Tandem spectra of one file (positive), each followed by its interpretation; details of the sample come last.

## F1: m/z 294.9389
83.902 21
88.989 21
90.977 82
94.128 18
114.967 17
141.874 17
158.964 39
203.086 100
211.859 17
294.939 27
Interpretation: Likely salt cluster ion: C4O4F6Na3+. tR 29.5 min. CE 21.

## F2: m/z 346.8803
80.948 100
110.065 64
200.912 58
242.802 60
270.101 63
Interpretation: Reads as inorganic or metal-containing ion. tR 29.5 min. CE 21.

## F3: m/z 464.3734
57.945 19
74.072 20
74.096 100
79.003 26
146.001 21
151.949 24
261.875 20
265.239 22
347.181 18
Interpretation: Best ion formula, uncertain: C28H50NO4+. tR 29.5 min. CE 21.

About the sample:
Source: Homo sapiens; human cytomegalovirus
Acquired on: Thermo Orbitrap Exploris 240
Treatment: HCMV infection with vehicle (water)
Method: positive mode, reversed phase C18
Time: 72 hours post infection
Strain: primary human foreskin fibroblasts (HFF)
Material: cultured primary fibroblast cells
Run details: dna synthesis inhibtor: H20 Time
Dataset: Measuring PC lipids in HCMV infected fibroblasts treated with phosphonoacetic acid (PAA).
